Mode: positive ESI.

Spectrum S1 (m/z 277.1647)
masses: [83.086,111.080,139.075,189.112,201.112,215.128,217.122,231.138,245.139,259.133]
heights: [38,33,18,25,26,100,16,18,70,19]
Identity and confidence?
[M+H]+ of C13H24O6; a weak lead is 9-[2-(2-hydroxyethoxy)ethoxy]-9-oxononanoic acid, O=C(O)CCCCCCCC(=O)OCCOCCO or something close to it. Retention time: 392 s.
Peak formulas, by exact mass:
  m/z 245.139 C12H21O5+
  m/z 215.128 C11H19O4+
  m/z 201.112 C10H17O4+
  m/z 189.112 C9H17O4+
  m/z 139.075 C8H11O2+
  m/z 111.080 C7H11O+
  m/z 83.086 C6H11+
Candidates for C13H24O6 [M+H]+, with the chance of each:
  9-[2-(2-hydroxyethoxy)ethoxy]-9-oxononanoic acid, O=C(O)CCCCCCCC(=O)OCCOCCO 22%
  other 78%

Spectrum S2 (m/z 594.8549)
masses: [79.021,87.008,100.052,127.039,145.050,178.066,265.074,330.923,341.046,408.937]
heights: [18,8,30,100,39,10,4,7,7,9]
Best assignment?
By mass alone: 145.050 C6H9O4+, 127.039 C6H7O3+, 87.008 C3H3O3+. Retention time: 401 s.

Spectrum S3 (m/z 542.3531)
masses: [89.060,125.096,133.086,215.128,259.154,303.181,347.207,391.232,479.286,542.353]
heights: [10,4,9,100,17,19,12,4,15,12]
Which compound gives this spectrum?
C25H52NO11+; most likely C25H48O11 as [M+NH4]+. No structure assigned. Retention time: 396 s.
Peak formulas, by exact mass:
  m/z 542.353 precursor
  m/z 479.286 C23H43O10+
  m/z 259.154 C13H23O5+
  m/z 215.128 C11H19O4+
  m/z 133.086 C6H13O3+
  m/z 125.096 C8H13O+
  m/z 89.060 C4H9O2+

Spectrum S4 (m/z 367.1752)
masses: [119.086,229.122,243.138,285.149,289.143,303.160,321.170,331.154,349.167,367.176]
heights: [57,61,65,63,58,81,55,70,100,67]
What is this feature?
C19H27O7+; most likely C19H26O7 as [M+H]+. No structure assigned. Retention time: 398 s.
Peak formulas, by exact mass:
  m/z 367.176 precursor
  m/z 331.154 C19H23O5+
  m/z 321.170 C18H25O5+
  m/z 303.160 C18H23O4+
  m/z 289.143 C17H21O4+
  m/z 285.149 C18H21O3+
  m/z 243.138 C16H19O2+
  m/z 229.122 C15H17O2+
  m/z 119.086 C9H11+

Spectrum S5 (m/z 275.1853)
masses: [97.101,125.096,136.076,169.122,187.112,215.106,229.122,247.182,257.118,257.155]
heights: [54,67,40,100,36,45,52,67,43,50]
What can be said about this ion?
C14H27O5+; most likely C14H26O5 as [M+H]+. No structure assigned. Retention time: 433 s.
Peak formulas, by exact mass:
  m/z 187.112 C13H15O+
  m/z 169.122 C10H17O2+
  m/z 125.096 C8H13O+
  m/z 97.101 C7H13+

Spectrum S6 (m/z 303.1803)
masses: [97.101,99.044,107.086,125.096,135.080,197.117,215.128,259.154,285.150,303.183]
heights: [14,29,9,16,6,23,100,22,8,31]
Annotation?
C15H27O6+; most likely C15H26O6 as [M+H]+. No structure assigned. Retention time: 452 s.
Peak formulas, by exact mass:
  m/z 303.183 precursor
  m/z 259.154 C13H23O5+
  m/z 215.128 C11H19O4+
  m/z 197.117 C11H17O3+
  m/z 135.080 C9H11O+
  m/z 125.096 C8H13O+
  m/z 107.086 C8H11+
  m/z 99.044 C5H7O2+
  m/z 97.101 C7H13+
Candidates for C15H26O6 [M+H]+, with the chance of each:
  O=C1CCCCCCCC(=O)OCCOCCOCCO1 (in silico) 17%
  other 83%

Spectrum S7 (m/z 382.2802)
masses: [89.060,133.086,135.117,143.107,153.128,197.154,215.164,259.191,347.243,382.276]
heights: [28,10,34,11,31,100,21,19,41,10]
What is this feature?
[M+NH4]+ of C18H36O7; a weak lead is O=C(CCCCCCCCCO)OCCOCCOCCOCCO or something close to it. Retention time: 440 s.
Peak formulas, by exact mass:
  m/z 382.276 precursor
  m/z 347.243 C18H35O6+
  m/z 197.154 C12H21O2+
  m/z 153.128 C10H17O+
  m/z 143.107 C8H15O2+
  m/z 135.117 C10H15+
  m/z 133.086 C6H13O3+
  m/z 89.060 C4H9O2+
Candidates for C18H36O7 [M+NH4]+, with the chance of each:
  O=C(CCCCCCCCCO)OCCOCCOCCOCCO 37%
  other 63%

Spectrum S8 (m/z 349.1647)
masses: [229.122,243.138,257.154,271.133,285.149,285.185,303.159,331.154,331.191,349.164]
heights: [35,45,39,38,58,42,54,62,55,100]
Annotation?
C19H25O6+; most likely C19H24O6 as [M+H]+. No structure assigned. Retention time: 429 s.
Peak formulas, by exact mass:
  m/z 349.164 precursor
  m/z 331.154 C19H23O5+
  m/z 303.159 C18H23O4+
  m/z 285.149 C18H21O3+
  m/z 271.133 C17H19O3+
  m/z 257.154 C17H21O2+
  m/z 243.138 C16H19O2+
  m/z 229.122 C15H17O2+

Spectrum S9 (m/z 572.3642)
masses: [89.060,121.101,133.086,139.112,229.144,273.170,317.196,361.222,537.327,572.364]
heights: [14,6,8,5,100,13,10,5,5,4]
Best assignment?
[M+NH4]+ of C26H50O12; best candidate, uncertain: O=C(CCCCCCCCC(=O)OCCOCCOCCOCCO)OCCOCCOCCOCCO. Retention time: 437 s.
Peak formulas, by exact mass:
  m/z 572.364 precursor
  m/z 537.327 C26H49O11+
  m/z 273.170 C14H25O5+
  m/z 229.144 C12H21O4+
  m/z 139.112 C9H15O+
  m/z 133.086 C6H13O3+
  m/z 121.101 C9H13+
  m/z 89.060 C4H9O2+
Candidates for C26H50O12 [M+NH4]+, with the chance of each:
  O=C(CCCCCCCCC(=O)OCCOCCOCCOCCO)OCCOCCOCCOCCO 66%
  other 34%

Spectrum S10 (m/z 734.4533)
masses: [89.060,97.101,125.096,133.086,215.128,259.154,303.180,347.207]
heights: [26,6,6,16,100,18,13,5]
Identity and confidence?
C33H68NO16+; most likely C33H64O16 as [M+NH4]+. No structure assigned. Retention time: 419 s.
Peak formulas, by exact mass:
  m/z 347.207 C17H31O7+
  m/z 303.180 C15H27O6+
  m/z 259.154 C13H23O5+
  m/z 215.128 C11H19O4+
  m/z 133.086 C6H13O3+
  m/z 125.096 C8H13O+
  m/z 97.101 C7H13+
  m/z 89.060 C4H9O2+

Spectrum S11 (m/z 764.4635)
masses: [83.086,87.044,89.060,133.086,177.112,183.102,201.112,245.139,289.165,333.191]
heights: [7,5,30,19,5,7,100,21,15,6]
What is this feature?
C34H70NO17+; most likely C34H66O17 as [M+NH4]+. No structure assigned. Retention time: 393 s.
Peak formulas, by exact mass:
  m/z 333.191 C16H29O7+
  m/z 289.165 C14H25O6+
  m/z 245.139 C12H21O5+
  m/z 201.112 C10H17O4+
  m/z 183.102 C10H15O3+
  m/z 177.112 C8H17O4+
  m/z 133.086 C6H13O3+
  m/z 89.060 C4H9O2+
  m/z 87.044 C4H7O2+
  m/z 83.086 C6H11+
Candidates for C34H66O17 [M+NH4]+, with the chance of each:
  O=C(O)CCCCCCC(=O)OCCOCCOCCOCCOCCOCCOCCOCCOCCOCCOCCOCCOCCO (in silico) 15%
  other 85%

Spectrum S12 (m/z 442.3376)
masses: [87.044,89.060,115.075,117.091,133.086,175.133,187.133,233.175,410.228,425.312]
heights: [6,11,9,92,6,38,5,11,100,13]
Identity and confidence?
Best ion formula, uncertain: C21H48NO8+. Another ion of the same compound would help confirm this. Retention time: 417 s.
Peak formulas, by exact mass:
  m/z 425.312 C21H45O8+
  m/z 233.175 C12H25O4+
  m/z 187.133 C10H19O3+
  m/z 175.133 C9H19O3+
  m/z 133.086 C6H13O3+
  m/z 117.091 C6H13O2+
  m/z 115.075 C6H11O2+
  m/z 89.060 C4H9O2+
  m/z 87.044 C4H7O2+

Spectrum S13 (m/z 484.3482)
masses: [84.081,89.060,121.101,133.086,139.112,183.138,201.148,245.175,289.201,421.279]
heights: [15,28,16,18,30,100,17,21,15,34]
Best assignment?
C23H50NO9+; most likely C23H46O9 as [M+NH4]+. No structure assigned. A better scan would help confirm this. Retention time: 412 s.
Peak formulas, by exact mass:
  m/z 421.279 C21H41O8+
  m/z 245.175 C13H25O4+
  m/z 201.148 C11H21O3+
  m/z 183.138 C11H19O2+
  m/z 139.112 C9H15O+
  m/z 133.086 C6H13O3+
  m/z 121.101 C9H13+
  m/z 89.060 C4H9O2+

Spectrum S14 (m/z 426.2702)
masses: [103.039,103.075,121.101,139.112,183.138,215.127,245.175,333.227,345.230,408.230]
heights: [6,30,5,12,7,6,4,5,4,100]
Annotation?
C19H40NO9+; most likely C19H36O9 as [M+NH4]+. No structure assigned. Some main peaks are unassigned, so the spectrum may be mixed. Retention time: 413 s.

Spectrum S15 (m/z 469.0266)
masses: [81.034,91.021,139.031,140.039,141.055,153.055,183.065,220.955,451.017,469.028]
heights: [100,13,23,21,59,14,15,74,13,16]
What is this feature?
Mass differences fit H2O to 451.017. By mass alone: 153.055 C8H9O3+, 141.055 C7H9O3+, 81.034 C5H5O+. Candidate ion formulas, none certain: C19H19O8P2S+ (score 0.13, explains 97%). Retention time: 397 s.

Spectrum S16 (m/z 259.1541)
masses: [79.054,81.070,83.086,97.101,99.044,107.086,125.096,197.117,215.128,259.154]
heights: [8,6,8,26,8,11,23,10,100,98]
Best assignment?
[M+H]+ of C13H22O5; a weak lead is 1,4,7-trioxacyclohexadecane-8,16-dione, O=C1CCCCCCCC(=O)OCCOCCO1 or something close to it. Retention time: 443 s.
Peak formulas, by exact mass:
  m/z 259.154 precursor
  m/z 215.128 C11H19O4+
  m/z 197.117 C11H17O3+
  m/z 125.096 C8H13O+
  m/z 107.086 C8H11+
  m/z 99.044 C5H7O2+
  m/z 97.101 C7H13+
  m/z 83.086 C6H11+
  m/z 81.070 C6H9+
  m/z 79.054 C6H7+
Candidates, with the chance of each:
  1,4,7-trioxacyclohexadecane-8,16-dione, O=C1CCCCCCCC(=O)OCCOCCO1 as [M+H]+ 34%
  9-[2-(2-hydroxyethoxy)ethoxy]-9-oxononanoic acid, O=C(O)CCCCCCCC(=O)OCCOCCO as [M+H-H2O]+ 5%
  bis(2-hydroxyethyl) nonanedioate, O=C(CCCCCCCC(=O)OCCO)OCCO as [M+H-H2O]+ 4%
  other 57%

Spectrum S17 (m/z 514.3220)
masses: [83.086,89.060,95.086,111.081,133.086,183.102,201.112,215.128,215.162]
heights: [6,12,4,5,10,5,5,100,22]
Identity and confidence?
Best ion formula, uncertain: C23H48NO11+. Retention time: 439 s.
Peak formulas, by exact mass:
  m/z 215.128 C11H19O4+
  m/z 201.112 C10H17O4+
  m/z 183.102 C10H15O3+
  m/z 133.086 C6H13O3+
  m/z 111.081 C7H11O+
  m/z 95.086 C7H11+
  m/z 89.060 C4H9O2+
  m/z 83.086 C6H11+

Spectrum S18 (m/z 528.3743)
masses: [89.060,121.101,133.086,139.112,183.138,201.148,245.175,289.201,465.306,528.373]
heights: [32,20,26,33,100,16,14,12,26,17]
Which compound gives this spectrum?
C25H54NO10+; most likely C25H50O10 as [M+NH4]+. No structure assigned. Retention time: 417 s.
Peak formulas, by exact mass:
  m/z 528.373 precursor
  m/z 465.306 C23H45O9+
  m/z 289.201 C15H29O5+
  m/z 245.175 C13H25O4+
  m/z 201.148 C11H21O3+
  m/z 183.138 C11H19O2+
  m/z 139.112 C9H15O+
  m/z 133.086 C6H13O3+
  m/z 121.101 C9H13+
  m/z 89.060 C4H9O2+

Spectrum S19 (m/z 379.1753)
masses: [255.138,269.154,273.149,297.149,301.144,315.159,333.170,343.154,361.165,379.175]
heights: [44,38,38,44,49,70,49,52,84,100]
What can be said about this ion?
C20H27O7+; most likely C20H26O7 as [M+H]+. No structure assigned. Retention time: 401 s.
Peak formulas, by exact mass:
  m/z 379.175 precursor
  m/z 361.165 C20H25O6+
  m/z 343.154 C20H23O5+
  m/z 333.170 C19H25O5+
  m/z 315.159 C19H23O4+
  m/z 301.144 C18H21O4+
  m/z 297.149 C19H21O3+
  m/z 273.149 C17H21O3+
  m/z 269.154 C18H21O2+
  m/z 255.138 C17H19O2+

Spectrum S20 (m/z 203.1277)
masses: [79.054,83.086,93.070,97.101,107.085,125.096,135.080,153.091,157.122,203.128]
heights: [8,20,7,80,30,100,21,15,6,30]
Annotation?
[M+H]+ of C10H18O4; a weak lead is COC(=O)CCCCCCCC(=O)O or something close to it. Retention time: 425 s.
Peak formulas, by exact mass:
  m/z 203.128 precursor
  m/z 157.122 C9H17O2+
  m/z 153.091 C9H13O2+
  m/z 135.080 C9H11O+
  m/z 125.096 C8H13O+
  m/z 107.085 C8H11+
  m/z 97.101 C7H13+
  m/z 93.070 C7H9+
  m/z 83.086 C6H11+
  m/z 79.054 C6H7+
Candidates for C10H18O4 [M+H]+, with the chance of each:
  COC(=O)CCCCCCCC(=O)O 39%
  Sebacic acid, O=C(O)CCCCCCCCC(=O)O 9%
  other 52%

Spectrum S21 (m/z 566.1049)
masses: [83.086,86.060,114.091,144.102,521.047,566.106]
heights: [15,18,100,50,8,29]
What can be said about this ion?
By mass alone: 144.102 C7H14NO2+, 114.091 C6H12NO+, 86.060 C4H8NO+, 83.086 C6H11+. Retention time: 390 s.

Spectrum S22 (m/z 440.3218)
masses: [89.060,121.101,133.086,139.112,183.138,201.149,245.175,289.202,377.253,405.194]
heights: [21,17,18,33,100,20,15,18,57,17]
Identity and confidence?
C21H46NO8+; most likely C21H42O8 as [M+NH4]+. No structure assigned. Retention time: 405 s.
Peak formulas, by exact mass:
  m/z 377.253 C19H37O7+
  m/z 201.149 C11H21O3+
  m/z 183.138 C11H19O2+
  m/z 139.112 C9H15O+
  m/z 133.086 C6H13O3+
  m/z 121.101 C9H13+
  m/z 89.060 C4H9O2+

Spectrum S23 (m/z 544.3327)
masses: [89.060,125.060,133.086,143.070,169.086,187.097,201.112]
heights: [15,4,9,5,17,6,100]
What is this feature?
[M+NH4]+ of C24H46O12; a weak lead is COCCOCCOCCOCCOCCOC(=O)CCCCC(=O)OCCOCCOCCOC or something close to it. Retention time: 402 s.
Peak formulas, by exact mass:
  m/z 201.112 C10H17O4+
  m/z 187.097 C9H15O4+
  m/z 169.086 C9H13O3+
  m/z 143.070 C7H11O3+
  m/z 133.086 C6H13O3+
  m/z 125.060 C7H9O2+
  m/z 89.060 C4H9O2+

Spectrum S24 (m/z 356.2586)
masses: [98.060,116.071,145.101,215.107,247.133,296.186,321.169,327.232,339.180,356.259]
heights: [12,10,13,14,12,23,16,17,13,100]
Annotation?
Best ion formula, uncertain: C23H34NO2+. Retention time: 446 s.
Peak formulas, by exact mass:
  m/z 356.259 precursor
  m/z 327.232 C22H31O2+
  m/z 215.107 C14H15O2+
  m/z 145.101 C11H13+
  m/z 116.071 C5H10NO2+
  m/z 98.060 C5H8NO+

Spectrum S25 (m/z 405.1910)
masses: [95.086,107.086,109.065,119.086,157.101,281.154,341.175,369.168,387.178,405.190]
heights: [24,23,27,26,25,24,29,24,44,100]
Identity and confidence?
Best ion formula, uncertain: C22H29O7+. Retention time: 436 s.
Peak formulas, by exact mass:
  m/z 405.190 precursor
  m/z 341.175 C21H25O4+
  m/z 281.154 C19H21O2+
  m/z 157.101 C12H13+
  m/z 119.086 C9H11+
  m/z 109.065 C7H9O+
  m/z 107.086 C8H11+
  m/z 95.086 C7H11+

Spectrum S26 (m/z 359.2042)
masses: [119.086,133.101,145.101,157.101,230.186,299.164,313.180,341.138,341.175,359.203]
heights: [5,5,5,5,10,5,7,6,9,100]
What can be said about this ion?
Best ion formula, uncertain: C16H32NaO7+. Another ion of the same compound would help confirm this. Retention time: 442 s.
Peak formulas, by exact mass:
  m/z 359.203 precursor
  m/z 157.101 C12H13+
  m/z 145.101 C11H13+
  m/z 133.101 C10H13+
  m/z 119.086 C9H11+

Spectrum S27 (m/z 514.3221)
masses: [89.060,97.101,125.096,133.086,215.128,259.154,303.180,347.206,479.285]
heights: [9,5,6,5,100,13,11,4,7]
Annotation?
C23H48NO11+; most likely C23H44O11 as [M+NH4]+. No structure assigned. Retention time: 395 s.
Peak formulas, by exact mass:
  m/z 479.285 C23H43O10+
  m/z 259.154 C13H23O5+
  m/z 215.128 C11H19O4+
  m/z 133.086 C6H13O3+
  m/z 125.096 C8H13O+
  m/z 97.101 C7H13+
  m/z 89.060 C4H9O2+
Candidates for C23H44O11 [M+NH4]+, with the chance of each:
  O=C(O)CCCCCCCC(=O)OCCOCCOCCOCCOCCOCCOCCO (in silico) 15%
  O=C(CCCCCCCC(=O)OCCOCCOCCOCCO)OCCOCCOCCO (in silico) 7%
  other 78%

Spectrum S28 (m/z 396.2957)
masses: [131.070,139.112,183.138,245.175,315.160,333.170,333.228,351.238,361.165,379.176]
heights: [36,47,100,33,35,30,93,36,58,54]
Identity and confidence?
C19H42NO7+; most likely C19H38O7 as [M+NH4]+. No structure assigned. Retention time: 399 s.
Peak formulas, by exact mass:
  m/z 351.238 C17H35O7+
  m/z 333.228 C17H33O6+
  m/z 183.138 C11H19O2+
  m/z 139.112 C9H15O+
  m/z 131.070 C6H11O3+

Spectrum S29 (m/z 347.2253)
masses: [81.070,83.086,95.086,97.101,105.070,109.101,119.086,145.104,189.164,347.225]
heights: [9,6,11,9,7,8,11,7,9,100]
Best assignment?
Candidate ion formulas, none certain: C18H35O4S+ (score 0.61, explains 87%). If right, neutral C18H34O4S, [M+H]+. If C18H35O4S+: assigned ions: 189.164 C14H21+, 145.104 C8H17S+, 119.086 C9H11+, 109.101 C8H13+, 105.070 C8H9+, 97.101 C7H13+, 95.086 C7H11+, 83.086 C6H11+, 81.070 C6H9+. Retention time: 391 s.

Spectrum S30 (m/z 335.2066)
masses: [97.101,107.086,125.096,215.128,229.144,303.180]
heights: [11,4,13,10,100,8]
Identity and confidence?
[M+H]+ of C16H30O7; a weak lead is O=C(O)CCCCCCCCC(=O)OCCOCCOCCO or something close to it. Retention time: 452 s.
Peak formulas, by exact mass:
  m/z 303.180 C15H27O6+
  m/z 229.144 C12H21O4+
  m/z 215.128 C11H19O4+
  m/z 125.096 C8H13O+
  m/z 107.086 C8H11+
  m/z 97.101 C7H13+
Candidates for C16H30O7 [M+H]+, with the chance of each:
  O=C(O)CCCCCCCCC(=O)OCCOCCOCCO 37%
  COC(=O)CCCCCCCC(=O)OCCOCCOCCO (in silico) 6%
  other 57%

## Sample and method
Source given for the study: environmental samples
Mass spectrometer: Q Exactive
Preparation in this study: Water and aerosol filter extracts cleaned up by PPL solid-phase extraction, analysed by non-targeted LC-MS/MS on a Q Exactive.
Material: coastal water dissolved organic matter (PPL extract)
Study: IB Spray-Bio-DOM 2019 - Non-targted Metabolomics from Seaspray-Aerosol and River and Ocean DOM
